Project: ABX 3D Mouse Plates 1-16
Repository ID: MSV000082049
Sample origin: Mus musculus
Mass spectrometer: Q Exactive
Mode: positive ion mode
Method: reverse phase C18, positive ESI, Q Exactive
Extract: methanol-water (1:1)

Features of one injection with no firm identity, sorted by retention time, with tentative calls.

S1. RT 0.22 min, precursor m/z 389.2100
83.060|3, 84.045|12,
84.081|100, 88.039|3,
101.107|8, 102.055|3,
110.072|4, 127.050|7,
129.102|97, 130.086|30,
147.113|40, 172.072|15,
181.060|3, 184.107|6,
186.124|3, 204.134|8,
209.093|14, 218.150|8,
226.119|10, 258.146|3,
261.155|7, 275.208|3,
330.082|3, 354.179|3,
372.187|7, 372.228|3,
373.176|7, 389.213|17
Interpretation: By mass alone: 172.072 C6H10N3O3+, 147.113 C6H15N2O2+, 130.086 C6H12NO2+, 129.102 C6H13N2O+, 127.050 C5H7N2O2+, 101.107 C5H13N2+, 84.081 C5H10N+, 84.045 C4H6NO+. Often a marker: 84.081 (lysine or pipecolate immonium); isomers are possible.

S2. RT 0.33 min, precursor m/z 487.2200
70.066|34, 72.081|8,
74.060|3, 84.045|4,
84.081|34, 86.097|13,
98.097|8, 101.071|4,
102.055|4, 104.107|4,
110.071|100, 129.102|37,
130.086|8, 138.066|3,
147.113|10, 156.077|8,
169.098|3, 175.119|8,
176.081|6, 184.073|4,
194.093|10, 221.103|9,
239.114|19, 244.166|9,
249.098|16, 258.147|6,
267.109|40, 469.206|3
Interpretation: By mass alone: 156.077 C6H10N3O2+, 147.113 C6H15N2O2+, 130.086 C6H12NO2+, 129.102 C6H13N2O+, 110.071 C5H8N3+, 98.097 C6H12N+, 86.097 C5H12N+, 84.081 C5H10N+, 72.081 C4H10N+, 70.066 C4H8N+. Often a marker: 110.071 (histidine immonium), 84.081 (lysine or pipecolate immonium), 70.066 (proline immonium); isomers are possible.

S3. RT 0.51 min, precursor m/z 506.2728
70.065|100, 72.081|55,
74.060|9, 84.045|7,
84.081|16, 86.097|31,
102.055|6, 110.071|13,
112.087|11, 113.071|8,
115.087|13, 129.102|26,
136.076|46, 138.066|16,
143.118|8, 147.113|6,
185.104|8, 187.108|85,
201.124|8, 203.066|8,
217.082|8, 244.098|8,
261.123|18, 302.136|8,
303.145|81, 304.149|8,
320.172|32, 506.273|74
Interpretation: By mass alone: 147.113 C6H15N2O2+, 143.118 C7H15N2O+, 138.066 C6H8N3O+, 136.076 C8H10NO+, 129.102 C6H13N2O+, 115.087 C5H11N2O+, 113.071 C5H9N2O+, 112.087 C5H10N3+, 110.071 C5H8N3+, 102.055 C4H8NO2+, 86.097 C5H12N+, 84.081 C5H10N+, 84.045 C4H6NO+, 74.060 C3H8NO+, 72.081 C4H10N+, 70.065 C4H8N+. Often a marker: 136.076 (tyrosine immonium), 86.097 (leucine or isoleucine immonium), 84.081 (lysine or pipecolate immonium); isomers are possible.

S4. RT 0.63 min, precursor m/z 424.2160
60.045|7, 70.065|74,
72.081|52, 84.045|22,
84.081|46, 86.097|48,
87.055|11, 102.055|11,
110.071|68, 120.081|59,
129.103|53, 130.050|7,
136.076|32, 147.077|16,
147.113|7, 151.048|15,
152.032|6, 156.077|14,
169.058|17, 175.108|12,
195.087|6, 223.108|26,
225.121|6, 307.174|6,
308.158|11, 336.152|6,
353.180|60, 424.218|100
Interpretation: C17H31N5NaO6+; most likely C17H31N5O6 as [M+Na]+. No structure assigned. This scan alone may not settle the call. Estimated probability 0.90.
Annotated peaks: 424.218 C17H31N5NaO6+ precursor; 353.180 C14H26N4NaO5+; 307.174 C13H24N4NaO3+; 225.121 C9H18N2NaO3+; 223.108 C11H15N2O3+; 175.108 C7H15N2O3+; 169.058 C5H10N2NaO3+; 156.077 C6H10N3O2+; 152.032 C5H7NNaO3+; 151.048 C5H8N2NaO2+; 147.113 C6H15N2O2+; 147.077 C5H11N2O3+; 136.076 C8H10NO+; 130.050 C5H8NO3+; 129.103 C6H13N2O+; 120.081 C8H10N+; 110.071 C5H8N3+; 102.055 C4H8NO2+; 87.055 C3H7N2O+; 86.097 C5H12N+; 84.081 C5H10N+; 84.045 C4H6NO+; 72.081 C4H10N+; 70.065 C4H8N+; 60.045 C2H6NO+
Structure candidates for C17H31N5O6 [M+Na]+, most likely first: CCC(C)C(NC(=O)C(C)NC(=O)C(N)CCC(N)=O)C(=O)NC(C)C(=O)O (in silico) (0.12); CC(C)CC(NC(=O)C(C)NC(=O)C(N)CCC(N)=O)C(=O)NC(C)C(=O)O (in silico) (0.04); other (0.84)

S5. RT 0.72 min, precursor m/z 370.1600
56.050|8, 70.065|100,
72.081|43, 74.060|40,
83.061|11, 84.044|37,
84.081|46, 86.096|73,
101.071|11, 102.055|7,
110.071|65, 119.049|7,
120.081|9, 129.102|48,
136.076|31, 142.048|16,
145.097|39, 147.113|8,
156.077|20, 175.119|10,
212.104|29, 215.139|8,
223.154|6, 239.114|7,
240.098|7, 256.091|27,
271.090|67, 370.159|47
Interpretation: Best ion formula, uncertain: C16H24N3O7+. This ion alone may not settle the call. Estimated probability 0.56.
Annotated peaks: 370.159 C16H24N3O7+ precursor; 240.098 C10H14N3O4+; 215.139 C10H19N2O3+; 212.104 C9H14N3O3+; 156.077 C6H10N3O2+; 147.113 C6H15N2O2+; 145.097 C6H13N2O2+; 136.076 C8H10NO+; 129.102 C6H13N2O+; 120.081 C8H10N+; 119.049 C8H7O+; 110.071 C5H8N3+; 102.055 C4H8NO2+; 101.071 C4H9N2O+; 86.096 C5H12N+; 84.081 C5H10N+; 84.044 C4H6NO+; 83.061 C4H7N2+; 74.060 C3H8NO+; 72.081 C4H10N+; 70.065 C4H8N+; 56.050 C3H6N+

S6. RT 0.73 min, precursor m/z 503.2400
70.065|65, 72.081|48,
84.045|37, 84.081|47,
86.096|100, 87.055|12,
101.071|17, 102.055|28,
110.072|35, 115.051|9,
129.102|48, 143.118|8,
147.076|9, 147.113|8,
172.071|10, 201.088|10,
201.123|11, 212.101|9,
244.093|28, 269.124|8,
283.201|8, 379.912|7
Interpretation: Candidate ion formulas, none certain: C27H31N6O4+ (score 0.09, explains 94%). By mass alone: 172.071 C6H10N3O3+, 147.113 C6H15N2O2+, 147.076 C5H11N2O3+, 143.118 C7H15N2O+, 129.102 C6H13N2O+, 115.051 C4H7N2O2+, 110.072 C5H8N3+, 102.055 C4H8NO2+, 101.071 C4H9N2O+, 87.055 C3H7N2O+, 86.096 C5H12N+, 84.081 C5H10N+, 84.045 C4H6NO+, 72.081 C4H10N+, 70.065 C4H8N+. Often a marker: 110.072 (histidine immonium), 86.096 (leucine or isoleucine immonium), 84.081 (lysine or pipecolate immonium); isomers are possible.

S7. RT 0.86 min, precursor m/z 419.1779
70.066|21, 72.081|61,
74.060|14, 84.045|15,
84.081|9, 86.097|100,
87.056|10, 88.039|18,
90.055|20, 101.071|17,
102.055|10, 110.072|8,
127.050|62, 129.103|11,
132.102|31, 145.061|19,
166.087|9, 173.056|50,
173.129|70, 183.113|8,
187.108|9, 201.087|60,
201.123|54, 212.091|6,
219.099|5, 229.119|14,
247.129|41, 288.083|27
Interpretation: C16H27N4O9+; most likely C16H26N4O9 as [M+H]+. No structure assigned. Estimated probability 0.88.
Annotated peaks: 288.083 C10H14N3O7+; 247.129 C10H19N2O5+; 229.119 C10H17N2O4+; 201.123 C9H17N2O3+; 201.087 C8H13N2O4+; 187.108 C8H15N2O3+; 183.113 C9H15N2O2+; 173.129 C8H17N2O2+; 173.056 C6H9N2O4+; 166.087 C9H12NO2+; 145.061 C5H9N2O3+; 132.102 C6H14NO2+; 129.103 C6H13N2O+; 127.050 C5H7N2O2+; 110.072 C5H8N3+; 102.055 C4H8NO2+; 101.071 C4H9N2O+; 90.055 C3H8NO2+; 88.039 C3H6NO2+; 87.056 C3H7N2O+; 86.097 C5H12N+; 84.081 C5H10N+; 84.045 C4H6NO+; 74.060 C3H8NO+; 72.081 C4H10N+; 70.066 C4H8N+

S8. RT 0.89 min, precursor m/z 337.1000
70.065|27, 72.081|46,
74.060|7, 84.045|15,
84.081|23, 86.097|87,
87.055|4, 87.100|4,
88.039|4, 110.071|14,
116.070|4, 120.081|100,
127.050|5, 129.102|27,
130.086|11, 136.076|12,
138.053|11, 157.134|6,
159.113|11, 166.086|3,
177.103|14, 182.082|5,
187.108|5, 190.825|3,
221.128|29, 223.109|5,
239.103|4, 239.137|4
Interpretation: Candidate ion formulas, none certain: C13H18N2NaO7+ (score 0.16, explains 96%). By mass alone: 159.113 C7H15N2O2+, 136.076 C8H10NO+, 130.086 C6H12NO2+, 129.102 C6H13N2O+, 127.050 C5H7N2O2+, 120.081 C8H10N+, 110.071 C5H8N3+, 86.097 C5H12N+, 84.081 C5H10N+, 84.045 C4H6NO+, 74.060 C3H8NO+, 72.081 C4H10N+, 70.065 C4H8N+. Often a marker: 120.081 (phenylalanine immonium), 86.097 (leucine or isoleucine immonium), 84.081 (lysine or pipecolate immonium); isomers are possible.
